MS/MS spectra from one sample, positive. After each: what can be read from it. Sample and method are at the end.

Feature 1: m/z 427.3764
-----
269.2086 7
153.0882 3
147.0650 7 <C6H11O4+>
129.0542 74 <C6H9O3+>
111.0438 100 <C6H7O2+>
101.0593 51 <C5H9O2+>
93.8607 3
92.0293 4
-----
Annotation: C26H51O4+; most likely C26H50O4 as [M+H]+. No structure assigned. Likely class: Fatty Acyls. Estimated probability 0.99. Observed at 386 s.
Structure candidates for C26H50O4 [M+H]+, most likely first: 21% bis(8-methylnonyl) hexanedioate, CC(C)CCCCCCCOC(=O)CCCCC(=O)OCCCCCCCC(C)C; 8% didecyl hexanedioate, CCCCCCCCCCOC(=O)CCCCC(=O)OCCCCCCCCCC; 3% bis(5-methyl-2-propan-2-ylhexyl) hexanedioate, CC(C)CCC(COC(=O)CCCCC(=O)OCC(CCC(C)C)C(C)C)C(C)C; 68% none of these

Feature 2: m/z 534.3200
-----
534.3168 55 <C26H49NO8P+ precursor>
516.3066 10 <C26H47NO7P+ (loss of H2O)>
492.8795 6
475.8705 5
474.8690 13
347.9207 3
288.9104 2
184.0725 100 <C5H15NO4P+>
104.1067 70 <C5H14NO+>
99.0438 5 <C5H7O2+>
-----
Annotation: Probably PC 18:2, C26H48NO8P, as [M+H]+. Estimated probability 0.86. Observed at 404 s.

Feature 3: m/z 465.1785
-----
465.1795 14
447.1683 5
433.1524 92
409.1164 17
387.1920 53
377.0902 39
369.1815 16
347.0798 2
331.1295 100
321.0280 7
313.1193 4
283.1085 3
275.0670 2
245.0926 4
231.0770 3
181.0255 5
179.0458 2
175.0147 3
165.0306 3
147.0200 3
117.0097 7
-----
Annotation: Mass differences fit CH4O to 433.1524, C4H8 to 409.1164. Tentative formulas, best first: C20H35O8P2+ (score 0.55, explains 100%). Top candidate: [M+H]+ of C20H34O8P2. Assuming C20H35O8P2+: fragments: 447.1683 C20H33O7P2+, 433.1524 C19H31O7P2+, 409.1164 C16H27O8P2+, 377.0902 C15H23O7P2+, 369.1815 C19H30O5P+, 321.0280 C11H15O7P2+, 313.1193 C15H22O5P+, 181.0255 C5H10O5P+. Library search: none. Observed at 428 s.

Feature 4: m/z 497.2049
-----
447.1674 10 <C20H33O7P2+ (loss of CH6O2)>
419.2174 12
417.1585 3
409.1160 3
401.2069 50 <C20H34O6P+ (loss of CH5O3P)>
391.1046 6
301.1549 33 <C15H26O4P+ (loss of C6H13O5P)>
245.0925 100 <C11H18O4P+>
241.0612 12 <C11H14O4P+>
197.0562 49 <C6H14O5P+>
189.0303 20 <C7H10O4P+>
184.0726 5
167.0460 7 <C5H12O4P+>
149.0356 6 <C5H10O3P+>
117.0097 3
101.0593 4
97.0046 19 <CH6O3P+>
-----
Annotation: Tentative composition C21H39O9P2+. Estimated probability 0.51. Observed at 433 s.

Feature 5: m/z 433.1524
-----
433.1522 100 <C19H31O7P2+ precursor>
388.1953 2
377.0901 27 <C15H23O7P2+ (loss of C4H8)>
347.0791 2 <C14H21O6P2+ (loss of C5H10O)>
332.1331 3
331.1288 2
321.0276 13 <C11H15O7P2+ (loss of C8H16)>
279.1139 2 <C15H20O3P+ (loss of C4H11O4P)>
244.9965 15 <C5H11O7P2+ (loss of C14H20)>
241.0612 1 <C11H14O4P+ (loss of C8H17O3P)>
223.0510 3 <C11H12O3P+>
215.1422 2 <C15H19O+>
210.9484 1
189.1630 1
175.0148 2 <C6H8O4P+>
165.0304 2 <C5H10O4P+>
163.0148 1 <C5H8O4P+>
161.1319 1
147.1163 8 <C11H15+>
147.0199 5 <C5H8O3P+>
117.0096 10
98.9839 5 <H4O4P+>
-----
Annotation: Tentative composition C19H31O7P2+. Estimated probability 0.54. Observed at 435 s.
Structure candidates for C19H30O7P2 [M+H]+, most likely first: 16% CC(C)(C)c1ccc(OP2(=O)OCC3(COP(=O)(O)C3)CO2)c(C(C)(C)C)c1 (in silico); 84% none of these

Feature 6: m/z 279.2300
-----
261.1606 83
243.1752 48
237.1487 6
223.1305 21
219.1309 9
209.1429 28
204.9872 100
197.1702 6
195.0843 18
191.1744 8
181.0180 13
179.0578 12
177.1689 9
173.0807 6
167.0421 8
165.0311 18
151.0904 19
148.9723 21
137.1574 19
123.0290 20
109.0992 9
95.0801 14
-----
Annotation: Ion formula C18H31O2+; adduct and structure open. A better scan would help confirm this. Some main peaks are unassigned, so the spectrum may be mixed. Observed at 442 s.

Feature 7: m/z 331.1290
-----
331.1293 100 <C15H24O6P+ precursor>
275.0669 21 <C11H16O6P+ (loss of C4H8)>
231.0771 20 <C10H16O4P+ (loss of C5H8O2)>
227.0457 6 <C10H12O4P+ (loss of C5H12O2)>
181.0253 2
175.0148 72 <C6H8O4P+ (loss of C9H16O2)>
101.0594 7 <C5H9O2+>
98.9839 2
-----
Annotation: Tentative composition C15H24O6P+. Estimated probability 0.50. Observed at 446 s.
Structure candidates for C15H23O6P [M+H]+, most likely first: 15% CCCCOP(=O)(OCC1(CO)COC1)Oc1ccccc1 (in silico); 85% none of these

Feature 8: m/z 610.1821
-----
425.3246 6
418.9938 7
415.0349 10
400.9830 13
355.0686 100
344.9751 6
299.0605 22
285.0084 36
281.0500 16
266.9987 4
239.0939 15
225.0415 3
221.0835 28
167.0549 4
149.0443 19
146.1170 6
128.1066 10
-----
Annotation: Fragments with one fitting formula: 146.1170 C7H16NO2+, 128.1066 C7H14NO+. No formula scored well. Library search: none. Observed at 473 s.

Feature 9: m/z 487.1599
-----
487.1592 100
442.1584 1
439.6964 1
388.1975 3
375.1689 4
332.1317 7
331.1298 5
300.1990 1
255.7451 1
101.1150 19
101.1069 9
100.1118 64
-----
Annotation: Fragments with one fitting formula: 101.1069 C5H13N2+, 100.1118 C6H14N+. No formula scored well. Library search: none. Observed at 485 s.

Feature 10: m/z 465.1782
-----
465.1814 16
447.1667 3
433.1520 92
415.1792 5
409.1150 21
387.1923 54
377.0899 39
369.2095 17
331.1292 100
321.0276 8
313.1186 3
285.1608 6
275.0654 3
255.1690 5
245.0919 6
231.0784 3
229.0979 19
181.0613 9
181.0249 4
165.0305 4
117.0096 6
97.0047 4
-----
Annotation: Mass differences fit CH4O to 433.1520, C4H8 to 409.1150. No formula scored well. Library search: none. Observed at 490 s.

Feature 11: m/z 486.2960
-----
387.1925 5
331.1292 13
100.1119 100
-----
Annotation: Fragments with one fitting formula: 100.1119 C6H14N+. Tentative formulas, best first: C25H45NO6P+ (score 0.43, explains 65%). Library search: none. Observed at 494 s.

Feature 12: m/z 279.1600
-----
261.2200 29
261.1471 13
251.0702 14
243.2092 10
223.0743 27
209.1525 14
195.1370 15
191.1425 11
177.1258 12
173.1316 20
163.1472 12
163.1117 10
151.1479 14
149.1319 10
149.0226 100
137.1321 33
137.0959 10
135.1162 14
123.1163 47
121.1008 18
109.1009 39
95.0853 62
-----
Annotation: Tentative formulas, best first: C13H27O4S+ (score 0.58, explains 74%). Top candidate: [M+H]+ of C13H26O4S. Assuming C13H27O4S+: fragments: 209.1525 C13H21O2+, 195.1370 C12H19O2+, 191.1425 C13H19O+, 173.1316 C13H17+, 163.1472 C12H19+, 163.1117 C11H15O+, 151.1479 C11H19+, 149.1319 C11H17+, 137.1321 C10H17+, 137.0959 C9H13O+, 135.1162 C10H15+, 123.1163 C9H15+, 121.1008 C9H13+, 109.1009 C8H13+, 95.0853 C7H11+. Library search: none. Observed at 503 s.

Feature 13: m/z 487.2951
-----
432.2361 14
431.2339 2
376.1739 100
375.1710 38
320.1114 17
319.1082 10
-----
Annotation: Tentative composition C29H44O4P+. Some main peaks are unassigned, so the spectrum may be mixed. Observed at 540 s.

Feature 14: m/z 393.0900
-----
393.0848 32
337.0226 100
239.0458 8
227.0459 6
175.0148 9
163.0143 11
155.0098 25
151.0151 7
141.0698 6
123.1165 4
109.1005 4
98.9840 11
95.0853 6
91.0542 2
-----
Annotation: Fragments with one fitting formula: 141.0698 C11H9+, 95.0853 C7H11+. No formula scored well. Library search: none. Observed at 679 s.

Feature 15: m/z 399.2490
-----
349.0935 2
329.4055 3
303.7270 3
299.1599 8 <C12H28O6P+ (loss of C6H12O)>
296.2958 4
277.2912 2
243.0977 7 <C8H20O6P+ (loss of C10H20O)>
199.0720 100 <C6H16O5P+>
172.9629 2
160.0511 2
143.0098 52 <C2H8O5P+>
129.0538 12 <C6H9O3+>
124.9993 19 <C2H6O4P+>
111.0437 24 <C6H7O2+>
103.9270 3
101.0958 28 <C6H13O+>
101.0596 12 <C5H9O2+>
98.9838 39 <H4O4P+>
-----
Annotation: Likely Tri(butoxyethyl)phosphate, CCCCOCCOP(=O)(OCCOCCCC)OCCOCCCC or a close isomer (C18H39O7P, [M+H]+). Likely class: Organic phosphoric acids and derivatives. Estimated probability 0.87. Observed at 694 s.
Structure candidates for C18H39O7P [M+H]+, most likely first: 44% Tri(butoxyethyl)phosphate, CCCCOCCOP(=O)(OCCOCCCC)OCCOCCCC; 56% none of these

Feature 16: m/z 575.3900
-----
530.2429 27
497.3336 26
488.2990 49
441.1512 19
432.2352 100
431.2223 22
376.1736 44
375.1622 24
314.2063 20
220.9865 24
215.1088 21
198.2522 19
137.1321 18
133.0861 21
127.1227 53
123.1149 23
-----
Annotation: Fragments with one fitting formula: 137.1321 C10H17+, 133.0861 C6H13O3+, 127.1227 C7H15N2+. Commonly read as 133.0861 (polyethylene glycol unit), though other structures fit. No formula scored well. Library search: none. Observed at 726 s.

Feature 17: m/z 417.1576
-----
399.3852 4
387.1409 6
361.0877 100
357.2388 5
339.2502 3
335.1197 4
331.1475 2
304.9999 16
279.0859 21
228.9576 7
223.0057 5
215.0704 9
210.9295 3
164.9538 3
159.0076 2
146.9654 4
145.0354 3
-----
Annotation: Tentative composition C19H31O6P2+. A better scan would help confirm this. Some main peaks are unassigned, so the spectrum may be mixed. Observed at 752 s.

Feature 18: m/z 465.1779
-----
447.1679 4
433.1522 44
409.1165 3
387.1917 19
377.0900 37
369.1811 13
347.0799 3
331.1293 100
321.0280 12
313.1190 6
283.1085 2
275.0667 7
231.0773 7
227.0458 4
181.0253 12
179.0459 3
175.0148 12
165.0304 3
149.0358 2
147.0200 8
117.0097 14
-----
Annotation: Mass differences fit CH4O to 433.1522. Tentative formulas, best first: C20H35O8P2+ (score 0.60, explains 100%). Top candidate: [M+H]+ of C20H34O8P2. Assuming C20H35O8P2+: assigned ions: 447.1679 C20H33O7P2+, 433.1522 C19H31O7P2+, 377.0900 C15H23O7P2+, 369.1811 C19H30O5P+, 321.0280 C11H15O7P2+, 313.1190 C15H22O5P+, 231.0773 C10H16O4P+, 181.0253 C5H10O5P+, 175.0148 C6H8O4P+, 147.0200 C5H8O3P+. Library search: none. Observed at 777 s.

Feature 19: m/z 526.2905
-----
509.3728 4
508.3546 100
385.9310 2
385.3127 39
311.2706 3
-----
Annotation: Ion formula C27H45NO7P+; adduct and structure open. A better scan would help confirm this. Some main peaks are unassigned, so the spectrum may be mixed. Observed at 796 s.

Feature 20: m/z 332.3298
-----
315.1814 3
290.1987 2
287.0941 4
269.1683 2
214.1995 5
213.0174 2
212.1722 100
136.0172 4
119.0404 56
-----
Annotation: Ion formula C23H42N+; adduct and structure open. A better scan would help confirm this. Some main peaks are unassigned, so the spectrum may be mixed. Observed at 797 s.

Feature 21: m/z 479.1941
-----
354.1884 6
324.1798 7
274.0314 15
273.0278 27 <C7H15O7P2+>
244.0202 6
243.0170 13 <C6H13O6P2+>
227.0676 6
212.0537 7
211.0508 11 <C10H12O3P+>
210.0598 6
209.0561 11 <C7H14O5P+>
195.0406 8 <C6H12O5P+>
180.0490 11
179.0461 31 <C6H12O4P+>
165.0306 11 <C5H10O4P+>
159.0197 6 <C6H8O3P+>
148.0234 15
147.0200 41 <C5H8O3P+>
128.0184 12
127.0150 100 <C2H8O4P+>
118.0129 23
117.0097 96
-----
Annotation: C21H37O8P2+; most likely C21H36O8P2 as [M+H]+. No structure assigned. A better scan would help confirm this. Estimated probability 0.75. Observed at 815 s.
Structure candidates for C21H36O8P2 [M+H]+, most likely first: 10% COP(=O)(OC)OCC1(CO)COP(Oc2ccc(C(C)(C)C)cc2C(C)(C)C)OC1 (in silico); 90% none of these

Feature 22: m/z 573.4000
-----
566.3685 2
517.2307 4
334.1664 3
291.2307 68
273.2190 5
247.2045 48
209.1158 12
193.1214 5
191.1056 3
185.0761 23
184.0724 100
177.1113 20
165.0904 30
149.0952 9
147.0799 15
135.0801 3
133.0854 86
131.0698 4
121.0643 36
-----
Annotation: Tentative formulas, best first: C30H58N2O6P+ (score 0.09, explains 91%). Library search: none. Observed at 819 s.

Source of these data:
Species: Mus musculus
Acquired on: LTQ Orbitrap Velos
This injection: method: lipidomics LC-MS/MS positive mode, LTQ Orbitrap Velos; material: lung; time: 1 days
Title: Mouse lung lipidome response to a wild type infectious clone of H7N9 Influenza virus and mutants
